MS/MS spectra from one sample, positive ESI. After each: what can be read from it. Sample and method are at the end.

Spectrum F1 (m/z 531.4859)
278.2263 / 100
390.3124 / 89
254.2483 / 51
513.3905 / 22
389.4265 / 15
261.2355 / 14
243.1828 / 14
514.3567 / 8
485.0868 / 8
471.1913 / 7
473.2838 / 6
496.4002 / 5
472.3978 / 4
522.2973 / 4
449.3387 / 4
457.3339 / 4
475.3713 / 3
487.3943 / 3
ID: Ion formula probably C34H63N2O2+. This scan alone may not settle the call. RT 1175 s.

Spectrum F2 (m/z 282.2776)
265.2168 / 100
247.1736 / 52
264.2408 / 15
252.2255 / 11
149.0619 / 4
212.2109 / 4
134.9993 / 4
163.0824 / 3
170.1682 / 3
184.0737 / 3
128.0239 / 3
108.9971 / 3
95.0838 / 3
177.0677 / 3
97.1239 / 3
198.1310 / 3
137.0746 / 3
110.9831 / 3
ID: Ion formula probably C18H36NO+. Some main peaks are unassigned, so the spectrum may be mixed. RT 1133 s.

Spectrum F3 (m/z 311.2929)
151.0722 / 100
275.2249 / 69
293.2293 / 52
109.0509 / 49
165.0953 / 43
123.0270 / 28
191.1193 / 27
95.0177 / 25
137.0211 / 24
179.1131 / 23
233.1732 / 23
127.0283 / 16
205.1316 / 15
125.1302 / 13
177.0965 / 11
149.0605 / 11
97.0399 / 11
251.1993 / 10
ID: Ion formula probably C20H39O2+. Some main peaks are unassigned, so the spectrum may be mixed. RT 1122 s.

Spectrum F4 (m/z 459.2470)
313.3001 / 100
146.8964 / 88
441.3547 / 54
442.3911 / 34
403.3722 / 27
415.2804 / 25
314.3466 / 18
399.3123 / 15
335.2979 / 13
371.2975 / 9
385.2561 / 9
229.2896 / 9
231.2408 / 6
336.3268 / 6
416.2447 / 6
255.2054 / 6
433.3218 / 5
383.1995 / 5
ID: Ion formula probably C21H41NaO7P+. This scan alone may not settle the call. RT 1136 s.

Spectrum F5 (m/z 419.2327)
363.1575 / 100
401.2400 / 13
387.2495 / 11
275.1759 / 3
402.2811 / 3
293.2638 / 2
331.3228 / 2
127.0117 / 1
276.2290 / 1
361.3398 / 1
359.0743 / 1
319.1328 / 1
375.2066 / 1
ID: Ion formula C24H36O4P+; adduct and structure open. This scan alone may not settle the call. Some main peaks are unassigned, so the spectrum may be mixed. RT 1178 s.

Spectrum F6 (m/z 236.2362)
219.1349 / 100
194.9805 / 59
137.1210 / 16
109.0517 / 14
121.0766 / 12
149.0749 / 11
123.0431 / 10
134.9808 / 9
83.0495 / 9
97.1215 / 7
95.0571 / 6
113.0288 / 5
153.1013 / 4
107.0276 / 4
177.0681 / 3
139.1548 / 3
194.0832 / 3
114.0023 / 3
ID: Ion formula probably C16H30N+. This scan alone may not settle the call. Some main peaks are unassigned, so the spectrum may be mixed. RT 1191 s.

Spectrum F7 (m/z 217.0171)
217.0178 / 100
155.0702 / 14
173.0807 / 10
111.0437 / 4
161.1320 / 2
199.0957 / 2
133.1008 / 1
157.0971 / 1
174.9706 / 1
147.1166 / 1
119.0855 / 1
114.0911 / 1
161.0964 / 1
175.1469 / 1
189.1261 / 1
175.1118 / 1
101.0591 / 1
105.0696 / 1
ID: By mass alone: 111.0437 C6H7O2+. RT 1187 s.

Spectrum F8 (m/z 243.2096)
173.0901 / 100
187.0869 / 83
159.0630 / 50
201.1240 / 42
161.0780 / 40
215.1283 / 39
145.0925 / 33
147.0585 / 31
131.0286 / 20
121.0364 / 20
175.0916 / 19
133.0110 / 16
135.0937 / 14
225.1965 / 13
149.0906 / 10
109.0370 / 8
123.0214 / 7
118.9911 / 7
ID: Ion formula C18H27+; adduct and structure open. This scan alone may not settle the call. Some main peaks are unassigned, so the spectrum may be mixed. RT 1157 s.

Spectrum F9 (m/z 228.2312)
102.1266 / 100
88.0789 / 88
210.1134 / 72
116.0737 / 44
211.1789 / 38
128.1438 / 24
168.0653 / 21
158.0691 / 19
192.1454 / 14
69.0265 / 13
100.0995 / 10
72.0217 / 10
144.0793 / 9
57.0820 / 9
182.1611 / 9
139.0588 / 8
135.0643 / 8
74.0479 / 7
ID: Ion formula probably C14H30NO+. Some main peaks are unassigned, so the spectrum may be mixed. RT 1155 s.

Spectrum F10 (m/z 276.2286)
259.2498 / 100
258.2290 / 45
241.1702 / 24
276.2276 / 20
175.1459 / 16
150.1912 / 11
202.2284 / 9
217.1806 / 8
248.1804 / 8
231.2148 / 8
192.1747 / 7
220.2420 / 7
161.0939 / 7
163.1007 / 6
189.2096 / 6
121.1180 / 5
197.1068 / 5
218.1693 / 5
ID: Ion formula C16H31NNaO+; adduct and structure open. This ion alone may not settle the call. Some main peaks are unassigned, so the spectrum may be mixed. RT 1172 s.

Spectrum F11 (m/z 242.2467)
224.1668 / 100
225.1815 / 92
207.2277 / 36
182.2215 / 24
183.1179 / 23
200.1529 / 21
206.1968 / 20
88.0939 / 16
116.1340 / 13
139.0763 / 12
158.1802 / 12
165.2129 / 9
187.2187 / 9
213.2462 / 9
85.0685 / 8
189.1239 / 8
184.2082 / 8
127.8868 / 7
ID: Ion formula probably C15H32NO+. This scan alone may not settle the call. Some main peaks are unassigned, so the spectrum may be mixed. RT 1195 s.

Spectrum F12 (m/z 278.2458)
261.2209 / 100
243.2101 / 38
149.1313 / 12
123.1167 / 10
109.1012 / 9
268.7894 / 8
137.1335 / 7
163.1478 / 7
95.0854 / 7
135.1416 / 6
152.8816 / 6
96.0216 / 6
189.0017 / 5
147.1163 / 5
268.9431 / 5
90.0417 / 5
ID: Ranked ion formulas (unconfirmed): C18H32NO+, score 0.74. If right, neutral C18H31NO, [M+H]+. Assuming C18H32NO+: assigned ions: 261.2209 C18H29O+, 243.2101 C18H27+, 163.1478 C12H19+, 147.1163 C11H15+, 123.1167 C9H15+, 109.1012 C8H13+, 95.0854 C7H11+. Mass differences fit NH3 to 261.2209, H2O + NH3 to 243.2101. RT 1202 s.

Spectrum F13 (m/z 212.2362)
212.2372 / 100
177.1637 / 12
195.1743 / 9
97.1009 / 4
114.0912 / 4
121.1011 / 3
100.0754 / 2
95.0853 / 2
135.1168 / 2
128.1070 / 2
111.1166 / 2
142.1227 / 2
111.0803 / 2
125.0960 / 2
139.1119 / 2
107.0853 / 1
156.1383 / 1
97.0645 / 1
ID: By mass alone: 111.1166 C8H15+, 97.1009 C7H13+. RT 1182 s.

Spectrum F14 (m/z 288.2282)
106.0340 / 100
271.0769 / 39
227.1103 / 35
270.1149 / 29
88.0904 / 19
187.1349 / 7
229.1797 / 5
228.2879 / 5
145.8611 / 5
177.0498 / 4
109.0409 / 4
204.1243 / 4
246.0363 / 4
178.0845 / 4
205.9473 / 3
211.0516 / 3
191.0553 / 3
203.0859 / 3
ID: Ion formula probably C17H31NNaO+. This ion alone may not settle the call. Some main peaks are unassigned, so the spectrum may be mixed. RT 1171 s.

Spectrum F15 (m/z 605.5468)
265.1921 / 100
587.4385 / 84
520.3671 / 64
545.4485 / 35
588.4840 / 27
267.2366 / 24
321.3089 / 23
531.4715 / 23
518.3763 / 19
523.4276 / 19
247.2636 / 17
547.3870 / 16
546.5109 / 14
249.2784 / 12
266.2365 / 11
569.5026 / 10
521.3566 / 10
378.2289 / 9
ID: Ion formula C39H73O4+; adduct and structure open. This scan alone may not settle the call. Some main peaks are unassigned, so the spectrum may be mixed. RT 1137 s.

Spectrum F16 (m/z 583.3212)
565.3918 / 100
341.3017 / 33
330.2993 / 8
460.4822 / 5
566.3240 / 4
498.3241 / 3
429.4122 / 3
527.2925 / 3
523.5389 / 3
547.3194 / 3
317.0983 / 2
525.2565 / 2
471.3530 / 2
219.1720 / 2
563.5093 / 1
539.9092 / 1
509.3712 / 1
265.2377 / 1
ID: Ion formula probably C27H52O11P+. This scan alone may not settle the call. Some main peaks are unassigned, so the spectrum may be mixed. RT 1196 s.

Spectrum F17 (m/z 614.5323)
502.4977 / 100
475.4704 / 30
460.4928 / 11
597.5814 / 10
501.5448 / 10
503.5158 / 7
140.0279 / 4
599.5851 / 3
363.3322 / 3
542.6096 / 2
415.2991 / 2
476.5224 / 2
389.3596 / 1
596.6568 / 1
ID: Ion formula probably C36H72NO6+. This scan alone may not settle the call. RT 1187 s.
Assigned peaks: m/z 502.4977 C34H64NO+

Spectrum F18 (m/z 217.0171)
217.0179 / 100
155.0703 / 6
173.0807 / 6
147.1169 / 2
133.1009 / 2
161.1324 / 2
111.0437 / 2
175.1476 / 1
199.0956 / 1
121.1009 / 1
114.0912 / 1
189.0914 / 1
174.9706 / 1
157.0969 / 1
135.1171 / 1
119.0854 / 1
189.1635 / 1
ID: Mass differences fit C3H6 to 174.9706. By mass alone: 111.0437 C6H7O2+. RT 1127 s.

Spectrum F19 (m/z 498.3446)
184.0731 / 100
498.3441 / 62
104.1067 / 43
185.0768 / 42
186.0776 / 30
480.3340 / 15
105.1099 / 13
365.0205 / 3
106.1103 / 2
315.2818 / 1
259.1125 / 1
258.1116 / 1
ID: Ion formula probably C24H51NO7P+. The selected precursor is its M+2 isotope peak. RT 1122 s.

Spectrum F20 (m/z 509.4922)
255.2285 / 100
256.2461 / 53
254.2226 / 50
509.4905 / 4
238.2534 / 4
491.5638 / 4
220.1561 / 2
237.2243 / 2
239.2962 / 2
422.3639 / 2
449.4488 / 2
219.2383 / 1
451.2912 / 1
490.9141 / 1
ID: Ion formula probably C32H63N2O2+. The selected precursor is its M+2 isotope peak. RT 1180 s.

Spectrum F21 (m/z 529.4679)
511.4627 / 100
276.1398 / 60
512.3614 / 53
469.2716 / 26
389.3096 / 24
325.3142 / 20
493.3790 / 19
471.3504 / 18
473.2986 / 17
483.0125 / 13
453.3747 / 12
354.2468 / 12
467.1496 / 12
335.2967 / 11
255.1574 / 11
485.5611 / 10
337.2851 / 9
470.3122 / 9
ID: Ion formula probably C32H62N2NaO2+. This ion alone may not settle the call. RT 1177 s.

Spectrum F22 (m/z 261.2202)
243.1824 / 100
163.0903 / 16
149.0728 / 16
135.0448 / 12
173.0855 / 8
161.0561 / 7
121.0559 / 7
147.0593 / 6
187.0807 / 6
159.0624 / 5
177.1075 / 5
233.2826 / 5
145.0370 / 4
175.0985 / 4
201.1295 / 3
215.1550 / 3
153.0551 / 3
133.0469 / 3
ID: Ion formula probably C18H29O+. This scan alone may not settle the call. Some main peaks are unassigned, so the spectrum may be mixed. RT 1149 s.

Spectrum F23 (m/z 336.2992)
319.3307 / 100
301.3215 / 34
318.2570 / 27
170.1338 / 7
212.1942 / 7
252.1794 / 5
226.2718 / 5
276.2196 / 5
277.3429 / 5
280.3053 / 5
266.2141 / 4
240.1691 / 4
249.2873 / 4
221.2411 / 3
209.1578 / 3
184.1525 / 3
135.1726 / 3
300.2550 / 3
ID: Ion formula probably C20H38N3O+. This scan alone may not settle the call. Some main peaks are unassigned, so the spectrum may be mixed. RT 1158 s.

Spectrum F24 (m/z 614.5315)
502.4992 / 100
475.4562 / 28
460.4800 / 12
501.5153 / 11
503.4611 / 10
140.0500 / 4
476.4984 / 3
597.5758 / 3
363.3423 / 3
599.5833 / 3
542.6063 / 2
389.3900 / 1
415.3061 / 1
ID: Likely inorganic or metal-containing ion. This scan alone may not settle the call. RT 1131 s.

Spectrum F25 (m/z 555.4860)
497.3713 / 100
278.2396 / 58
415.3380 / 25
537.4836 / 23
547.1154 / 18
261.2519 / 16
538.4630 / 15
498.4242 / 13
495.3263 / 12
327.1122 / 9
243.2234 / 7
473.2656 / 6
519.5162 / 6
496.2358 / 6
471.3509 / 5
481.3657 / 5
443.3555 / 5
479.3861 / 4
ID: Ion formula probably C36H63N2O2+. Some main peaks are unassigned, so the spectrum may be mixed. RT 1159 s.

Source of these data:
Organism: Homo sapiens
Acquired on: LTQ Orbitrap Velos
Run details: material: Calu-3 2B4 cells; time: 7 hours; treatment: icMERS-CoV infection; method: lipidomics, positive mode
Study: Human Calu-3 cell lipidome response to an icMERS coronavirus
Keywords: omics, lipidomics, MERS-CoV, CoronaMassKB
